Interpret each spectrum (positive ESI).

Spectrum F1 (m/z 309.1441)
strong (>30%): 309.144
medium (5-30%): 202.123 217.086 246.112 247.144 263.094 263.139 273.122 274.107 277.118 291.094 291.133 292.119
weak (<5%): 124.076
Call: The ion is C15H21N2O5+. Confidence 0.99. Elutes at 169 s.
Fragment ions: 124.076: C7H10NO+ (loss of C8H11NO4); 202.123: C13H16NO+ (loss of C2H5NO4); 217.086: C13H13O3+ (loss of C2H8N2O2); 246.112: C14H16NO3+ (loss of CH5NO2); 247.144: C14H19N2O2+ (loss of CH2O3); 263.139: C14H19N2O3+ (loss of CH2O2); 274.107: C15H16NO4+ (loss of H2O + NH3); 277.118: C14H17N2O4+ (loss of CH4O); 292.119: C15H18NO5+ (loss of NH3); 309.144: precursor

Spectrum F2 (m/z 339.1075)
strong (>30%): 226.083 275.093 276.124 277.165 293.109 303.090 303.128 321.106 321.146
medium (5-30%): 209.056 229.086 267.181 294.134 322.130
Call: Not annotated. Elutes at 170 s.

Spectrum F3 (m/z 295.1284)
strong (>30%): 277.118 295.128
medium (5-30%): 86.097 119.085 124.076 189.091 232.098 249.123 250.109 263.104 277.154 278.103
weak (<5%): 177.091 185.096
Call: Neutral losses: NH3 to 278.103, H2O to 277.118, CH4O to 263.104, CH2O2 to 249.123. Fragments with one fitting formula: 124.076 C7H10NO+, 119.085 C9H11+, 86.097 C5H12N+. Commonly read as 86.097 (leucine or isoleucine immonium), though other structures fit. Elutes at 171 s.

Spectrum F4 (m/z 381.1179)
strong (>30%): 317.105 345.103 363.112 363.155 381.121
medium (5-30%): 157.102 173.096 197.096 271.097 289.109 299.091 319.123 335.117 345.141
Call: Tentative composition C18H21O9+. Elutes at 176 s.

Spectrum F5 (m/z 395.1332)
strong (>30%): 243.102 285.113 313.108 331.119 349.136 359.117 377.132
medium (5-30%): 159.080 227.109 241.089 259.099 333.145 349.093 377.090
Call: Not annotated. Elutes at 177 s.

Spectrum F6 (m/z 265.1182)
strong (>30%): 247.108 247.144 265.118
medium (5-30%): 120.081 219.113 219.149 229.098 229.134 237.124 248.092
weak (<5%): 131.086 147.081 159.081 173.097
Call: The ion is C13H17N2O4+. Confidence 0.99. Elutes at 178 s.
Fragment ions: 120.081: C8H10N+ (loss of C5H7NO4); 131.086: C10H11+ (loss of C3H6N2O4); 147.081: C10H11O+ (loss of C3H6N2O3); 159.081: C11H11O+ (loss of C2H6N2O3); 173.097: C12H13O+ (loss of CH4N2O3); 219.113: C12H15N2O2+ (loss of CH2O2); 229.098: C13H13N2O2+ (loss of 2 H2O); 237.124: C12H17N2O3+ (loss of CO); 247.108: C13H15N2O3+ (loss of H2O); 248.092: C13H14NO4+ (loss of NH3); 265.118: precursor

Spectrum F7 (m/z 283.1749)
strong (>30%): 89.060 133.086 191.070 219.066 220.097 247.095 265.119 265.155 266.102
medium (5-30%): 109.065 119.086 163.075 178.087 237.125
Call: Fragments with one fitting formula: 133.086 C6H13O3+, 89.060 C4H9O2+. Commonly read as 133.086 (polyethylene glycol unit), 89.060 (polyethylene glycol unit), though other structures fit. Elutes at 179 s.

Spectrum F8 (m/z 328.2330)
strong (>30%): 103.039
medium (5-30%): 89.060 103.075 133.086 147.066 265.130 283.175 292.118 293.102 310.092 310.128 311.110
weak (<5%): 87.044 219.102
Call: Likely formula C14H30O7 ([M+NH4]+, ion C14H34NO7+). Class: Organooxygen compounds. Confidence 0.87. Elutes at 180 s.
Fragment ions: 87.044: C4H7O2+; 89.060: C4H9O2+; 103.039: C4H7O3+; 103.075: C5H11O2+; 133.086: C6H13O3+ (loss of C8H21NO4); 147.066: C6H11O4+ (loss of C8H23NO3); 283.175: C12H27O7+ (loss of C2H7N)

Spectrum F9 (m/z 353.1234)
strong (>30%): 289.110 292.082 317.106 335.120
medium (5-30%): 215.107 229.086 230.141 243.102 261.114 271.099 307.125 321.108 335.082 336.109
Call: No confident match or formula. Elutes at 180 s.

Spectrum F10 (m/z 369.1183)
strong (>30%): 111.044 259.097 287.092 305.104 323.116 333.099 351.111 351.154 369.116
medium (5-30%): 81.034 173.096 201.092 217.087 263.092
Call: Neutral losses: CH2O2 + H2O to 305.104. Fragments with one fitting formula: 111.044 C6H7O2+, 81.034 C5H5O+. Elutes at 181 s.

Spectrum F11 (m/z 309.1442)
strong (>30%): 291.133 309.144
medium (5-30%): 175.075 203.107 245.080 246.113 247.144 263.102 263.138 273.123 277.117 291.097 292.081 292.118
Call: The ion is C15H21N2O5+. Elutes at 182 s.

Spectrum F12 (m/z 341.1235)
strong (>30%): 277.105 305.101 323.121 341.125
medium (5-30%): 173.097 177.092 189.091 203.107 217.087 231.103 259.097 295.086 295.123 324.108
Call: Likely formula C16H20O8 ([M+H]+, ion C16H21O8+). Confidence 0.82. Elutes at 184 s.
Fragment ions: 173.097: C12H13O+ (loss of C4H8O7); 177.092: C11H13O2+ (loss of C5H8O6); 189.091: C12H13O2+ (loss of C4H8O6); 203.107: C13H15O2+ (loss of C3H6O6); 217.087: C13H13O3+ (loss of C3H8O5); 231.103: C14H15O3+ (loss of C2H6O5); 259.097: C15H15O4+ (loss of CH6O4); 341.125: precursor

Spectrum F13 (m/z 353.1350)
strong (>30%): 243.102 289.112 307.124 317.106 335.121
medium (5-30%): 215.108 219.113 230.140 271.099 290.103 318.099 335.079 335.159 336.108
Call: Neutral losses: H2O + NH3 to 318.099. Elutes at 184 s.

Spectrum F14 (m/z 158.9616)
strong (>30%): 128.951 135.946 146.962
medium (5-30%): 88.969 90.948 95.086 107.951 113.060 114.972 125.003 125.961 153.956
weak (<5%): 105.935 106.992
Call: Likely inorganic or metal-containing ion. Confidence 0.80. Elutes at 185 s.

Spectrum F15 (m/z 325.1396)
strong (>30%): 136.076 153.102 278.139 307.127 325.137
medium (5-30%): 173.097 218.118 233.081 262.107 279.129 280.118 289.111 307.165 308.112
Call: Neutral losses: NH3 to 308.112, CH3NO to 280.118. Fragments with one fitting formula: 153.102 C8H13N2O+, 136.076 C8H10NO+. Commonly read as 136.076 (tyrosine immonium), though other structures fit. Elutes at 187 s.

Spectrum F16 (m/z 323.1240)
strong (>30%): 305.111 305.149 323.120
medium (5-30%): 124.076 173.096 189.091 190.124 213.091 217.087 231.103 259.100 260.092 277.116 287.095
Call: Fragments with one fitting formula: 124.076 C7H10NO+. Elutes at 187 s.

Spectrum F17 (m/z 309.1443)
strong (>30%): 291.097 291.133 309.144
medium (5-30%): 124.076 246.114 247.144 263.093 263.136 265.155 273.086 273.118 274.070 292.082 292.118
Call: The ion is C15H21N2O5+. A better scan would help confirm this. Elutes at 188 s.

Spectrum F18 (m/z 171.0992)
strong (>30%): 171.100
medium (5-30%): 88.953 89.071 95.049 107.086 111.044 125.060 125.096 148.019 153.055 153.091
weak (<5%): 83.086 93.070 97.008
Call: Fragments with one fitting formula: 125.060 C7H9O2+, 111.044 C6H7O2+, 95.049 C6H7O+. Elutes at 188 s.

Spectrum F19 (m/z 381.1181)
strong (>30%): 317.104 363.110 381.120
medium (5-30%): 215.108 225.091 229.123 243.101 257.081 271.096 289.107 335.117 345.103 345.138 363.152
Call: Tentative composition C18H21O9+. Elutes at 189 s.

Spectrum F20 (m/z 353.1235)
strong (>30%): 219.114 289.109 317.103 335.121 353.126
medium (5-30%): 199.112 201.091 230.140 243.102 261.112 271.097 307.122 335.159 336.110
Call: Likely calcium adduct ion: CaC12H24N3O5Na+. Confidence 0.51. Elutes at 190 s.

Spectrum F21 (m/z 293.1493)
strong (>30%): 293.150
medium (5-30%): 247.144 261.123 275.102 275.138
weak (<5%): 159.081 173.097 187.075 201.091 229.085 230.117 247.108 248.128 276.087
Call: The ion is C15H21N2O4+. Elutes at 191 s.

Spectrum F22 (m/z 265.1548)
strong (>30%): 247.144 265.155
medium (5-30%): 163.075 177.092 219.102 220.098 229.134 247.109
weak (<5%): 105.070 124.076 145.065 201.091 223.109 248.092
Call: Tentative composition C14H21N2O3+. Confidence 0.79. Elutes at 192 s.
Fragment ions: 105.070: C8H9+ (loss of C6H12N2O3); 124.076: C7H10NO+ (loss of C7H11NO2); 145.065: C10H9O+ (loss of C4H12N2O2); 163.075: C10H11O2+ (loss of C4H10N2O); 177.092: C11H13O2+ (loss of C3H8N2O); 201.091: C13H13O2+ (loss of CH8N2O); 219.102: C13H15O3+ (loss of CH6N2); 220.098: C12H14NO3+ (loss of C2H7N); 223.109: C11H15N2O3+ (loss of C3H6); 229.134: C14H17N2O+ (loss of 2 H2O); 247.144: C14H19N2O2+ (loss of H2O); 265.155: precursor

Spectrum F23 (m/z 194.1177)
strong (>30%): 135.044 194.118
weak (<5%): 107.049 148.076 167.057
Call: Tentatively (4-carboxyphenyl)methyl-trimethylazanium, C[N+](C)(C)Cc1ccc(C(=O)O)cc1 (C11H16NO2, [M]+). Confidence 0.55. Elutes at 193 s.
Ranked candidates for C11H16NO2 [M]+: (4-carboxyphenyl)methyl-trimethylazanium, C[N+](C)(C)Cc1ccc(C(=O)O)cc1 (0.55); (3-carboxyphenyl)methyl-trimethylazanium, C[N+](C)(C)Cc1cccc(C(=O)O)c1 (0.06); other (0.39)
Fragment ions: 107.049: C7H7O+ (loss of C4H9NO); 135.044: C8H7O2+ (loss of C3H9N); 148.076: C9H10NO+ (loss of C2H6O); 194.118: precursor

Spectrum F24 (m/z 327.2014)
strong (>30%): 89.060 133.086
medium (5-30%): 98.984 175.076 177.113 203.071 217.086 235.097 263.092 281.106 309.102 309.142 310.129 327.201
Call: [M+H]+ of C14H30O8; a weak lead is heptaethylene glycol, OCCOCCOCCOCCOCCOCCOCCO or something close to it. Confidence 0.69. Elutes at 193 s.
Ranked candidates for C14H30O8 [M+H]+: heptaethylene glycol, OCCOCCOCCOCCOCCOCCOCCO (0.14); other (0.86)
Fragment ions: 89.060: C4H9O2+; 133.086: C6H13O3+ (loss of C8H18O5); 175.076: C11H11O2+ (loss of C3H20O6); 177.113: C8H17O4+ (loss of C6H14O4); 327.201: precursor

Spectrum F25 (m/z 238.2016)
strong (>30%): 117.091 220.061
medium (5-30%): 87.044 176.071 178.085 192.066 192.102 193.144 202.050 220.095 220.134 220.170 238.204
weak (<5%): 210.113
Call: Tentative composition C11H28NO4+. A better scan would help confirm this. Elutes at 193 s.

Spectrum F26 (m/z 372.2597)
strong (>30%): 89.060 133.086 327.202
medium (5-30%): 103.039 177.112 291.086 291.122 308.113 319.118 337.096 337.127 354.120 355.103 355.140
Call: Likely formula C16H34O8 ([M+NH4]+, ion C16H38NO8+). Class: Organooxygen compounds. A better scan would help confirm this. Confidence 0.81. Elutes at 194 s.
Ranked candidates for C16H34O8 [M+NH4]+: CCOCCOCCOCCOCCOCCOCCOCCO (0.30); CCC(O)COCCOCCOCCOCCOCCOCCO (0.04); other (0.66)
Fragment ions: 89.060: C4H9O2+; 103.039: C4H7O3+; 133.086: C6H13O3+; 177.112: C8H17O4+ (loss of C8H21NO4); 327.202: C14H31O8+ (loss of C2H7N)

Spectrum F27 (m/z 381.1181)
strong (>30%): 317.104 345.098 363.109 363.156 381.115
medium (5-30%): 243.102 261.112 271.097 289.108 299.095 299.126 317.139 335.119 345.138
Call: Neutral losses: H2O to 363.109, 2 H2O to 345.098. Elutes at 195 s.

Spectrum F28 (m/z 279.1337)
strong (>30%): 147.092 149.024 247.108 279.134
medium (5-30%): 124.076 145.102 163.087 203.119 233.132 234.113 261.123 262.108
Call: Tentative composition C14H19N2O4+. A better scan would help confirm this. Confidence 0.79. Elutes at 195 s.
Fragment ions: 124.076: C7H10NO+ (loss of C7H9NO3); 145.102: C11H13+ (loss of C3H6N2O4); 147.092: C9H11N2+ (loss of C5H8O4); 149.024: C8H5O3+ (loss of C6H14N2O); 163.087: C9H11N2O+ (loss of C5H8O3); 203.119: C12H15N2O+ (loss of C2H4O3); 234.113: C13H16NO3+ (loss of CH3NO); 247.108: C13H15N2O3+ (loss of CH4O); 261.123: C14H17N2O3+ (loss of H2O); 262.108: C14H16NO4+ (loss of NH3); 279.134: precursor

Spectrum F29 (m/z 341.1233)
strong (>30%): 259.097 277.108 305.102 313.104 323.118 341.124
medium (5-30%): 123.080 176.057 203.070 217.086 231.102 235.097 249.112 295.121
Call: Likely formula C16H20O8 ([M+H]+, ion C16H21O8+). Confidence 0.82. Elutes at 195 s.
Fragment ions: 123.080: C8H11O+; 203.070: C12H11O3+ (loss of C4H10O5); 217.086: C13H13O3+ (loss of C3H8O5); 231.102: C14H15O3+ (loss of C2H6O5); 235.097: C13H15O4+ (loss of C3H6O4); 249.112: C14H17O4+ (loss of C2H4O4); 259.097: C15H15O4+ (loss of CH6O4); 277.108: C15H17O5+ (loss of CH2O2 + H2O); 305.102: C16H17O6+ (loss of 2 H2O); 341.124: precursor

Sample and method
Source given for the study: environmental samples
MS platform: Q-Exactive
Preparation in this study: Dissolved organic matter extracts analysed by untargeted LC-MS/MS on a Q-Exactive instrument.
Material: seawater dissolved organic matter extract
Method: Q-Exactive LC-MS/MS
Dataset: DOM Scripps Pier - 02162016
